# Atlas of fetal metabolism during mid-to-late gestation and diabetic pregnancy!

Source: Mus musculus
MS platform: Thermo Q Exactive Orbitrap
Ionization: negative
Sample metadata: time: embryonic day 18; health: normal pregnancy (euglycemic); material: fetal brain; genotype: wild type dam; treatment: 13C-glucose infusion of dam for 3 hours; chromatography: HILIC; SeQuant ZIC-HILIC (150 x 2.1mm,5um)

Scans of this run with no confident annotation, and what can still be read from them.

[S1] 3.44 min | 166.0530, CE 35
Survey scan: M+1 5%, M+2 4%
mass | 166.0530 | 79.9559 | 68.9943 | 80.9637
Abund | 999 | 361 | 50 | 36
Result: Reads as inorganic or metal-containing ion. This scan alone may not settle the call. (p = 0.78)

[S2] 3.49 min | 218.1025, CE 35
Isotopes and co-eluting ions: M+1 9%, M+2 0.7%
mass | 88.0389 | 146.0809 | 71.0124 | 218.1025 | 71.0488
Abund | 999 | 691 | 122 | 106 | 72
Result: pantothenic acid, CC(C)(CO)C(O)C(=O)NCCC(=O)O; C9H17NO5, [M-H]-. No standard was run.

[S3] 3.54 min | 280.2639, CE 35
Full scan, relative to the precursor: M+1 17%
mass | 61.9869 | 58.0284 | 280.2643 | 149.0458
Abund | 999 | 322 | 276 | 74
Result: Best ion formula, uncertain: C18H34NO-. This scan alone may not settle the call. Much of the strong signal is not assigned to this ion.

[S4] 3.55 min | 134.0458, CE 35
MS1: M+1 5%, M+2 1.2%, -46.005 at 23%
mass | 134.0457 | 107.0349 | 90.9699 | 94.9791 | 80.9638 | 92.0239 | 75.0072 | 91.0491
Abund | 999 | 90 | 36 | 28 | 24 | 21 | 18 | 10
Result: Neutral losses: HCN to 107.0349. Small ions: 107.0349 C3H7O4-.

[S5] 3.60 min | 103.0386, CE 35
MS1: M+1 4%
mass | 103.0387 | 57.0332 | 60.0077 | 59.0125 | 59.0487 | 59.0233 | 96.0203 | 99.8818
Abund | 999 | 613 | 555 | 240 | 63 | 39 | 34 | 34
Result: Neutral losses: CO2 to 59.0487, CH2O2 to 57.0332.

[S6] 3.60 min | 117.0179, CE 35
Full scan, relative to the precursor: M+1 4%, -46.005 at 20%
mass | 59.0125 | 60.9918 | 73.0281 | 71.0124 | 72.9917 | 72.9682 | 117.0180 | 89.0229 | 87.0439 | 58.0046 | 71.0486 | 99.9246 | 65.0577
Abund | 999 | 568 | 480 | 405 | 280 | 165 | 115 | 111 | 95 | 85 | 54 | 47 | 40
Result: Neutral losses: CO to 89.0229, CO2 to 73.0281, CH2O2 to 71.0124.

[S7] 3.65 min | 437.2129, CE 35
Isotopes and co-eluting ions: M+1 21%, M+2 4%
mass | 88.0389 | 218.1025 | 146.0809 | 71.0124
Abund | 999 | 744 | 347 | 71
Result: The ion is C18H33N2O10-.

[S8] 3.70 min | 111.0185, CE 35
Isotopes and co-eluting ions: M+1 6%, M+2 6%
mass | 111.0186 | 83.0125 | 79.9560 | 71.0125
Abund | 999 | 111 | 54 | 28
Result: Reads as inorganic or metal-containing ion. This scan alone may not settle the call. (p = 0.78)

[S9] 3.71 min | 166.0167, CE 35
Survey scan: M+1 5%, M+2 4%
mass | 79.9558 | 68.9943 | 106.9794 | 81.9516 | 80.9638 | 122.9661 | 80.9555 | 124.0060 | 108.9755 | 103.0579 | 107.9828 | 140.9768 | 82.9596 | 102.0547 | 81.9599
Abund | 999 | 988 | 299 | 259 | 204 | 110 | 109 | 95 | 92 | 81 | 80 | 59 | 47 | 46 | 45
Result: Reads as inorganic or metal-containing ion. (p = 0.80)

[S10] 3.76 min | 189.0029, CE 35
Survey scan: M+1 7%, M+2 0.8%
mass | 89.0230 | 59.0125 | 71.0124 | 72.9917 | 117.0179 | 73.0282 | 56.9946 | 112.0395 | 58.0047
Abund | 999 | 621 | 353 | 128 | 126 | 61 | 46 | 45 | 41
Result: Best ion formula, uncertain: C6H5O7-. This scan alone may not settle the call.

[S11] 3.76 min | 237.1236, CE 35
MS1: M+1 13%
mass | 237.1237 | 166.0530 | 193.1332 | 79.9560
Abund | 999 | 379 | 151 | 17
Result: Best ion formula, uncertain: C12H17N2O3-. This scan alone may not settle the call.

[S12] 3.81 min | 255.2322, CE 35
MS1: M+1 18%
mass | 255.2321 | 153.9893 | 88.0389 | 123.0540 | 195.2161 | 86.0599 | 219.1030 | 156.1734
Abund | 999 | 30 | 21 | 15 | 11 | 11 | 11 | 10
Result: Best ion formula, uncertain: C16H31O2-.

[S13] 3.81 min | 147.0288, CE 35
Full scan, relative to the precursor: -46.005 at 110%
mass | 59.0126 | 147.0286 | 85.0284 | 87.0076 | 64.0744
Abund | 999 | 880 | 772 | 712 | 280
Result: The ion is C5H7O5-. This scan alone may not settle the call.

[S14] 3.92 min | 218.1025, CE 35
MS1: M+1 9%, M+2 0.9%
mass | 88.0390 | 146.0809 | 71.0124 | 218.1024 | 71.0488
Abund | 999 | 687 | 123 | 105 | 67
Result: pantothenic acid, CC(C)(CO)C(O)C(=O)NCCC(=O)O; C9H17NO5, [M-H]-. No standard was run.

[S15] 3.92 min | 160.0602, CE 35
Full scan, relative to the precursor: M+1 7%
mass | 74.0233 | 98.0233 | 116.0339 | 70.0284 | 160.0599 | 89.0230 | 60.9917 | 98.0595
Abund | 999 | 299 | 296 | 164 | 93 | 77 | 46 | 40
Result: [M-H]- of C6H11NO4, probably N-acetyl-threonine, CC(=O)NC(C(=O)O)C(C)O.

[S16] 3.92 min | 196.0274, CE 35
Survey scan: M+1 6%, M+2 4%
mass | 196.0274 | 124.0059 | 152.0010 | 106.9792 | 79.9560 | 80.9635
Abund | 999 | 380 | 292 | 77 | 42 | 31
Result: Ion C5H10NO5S-, likely [M-H]- of C5H11NO5S; structure open.
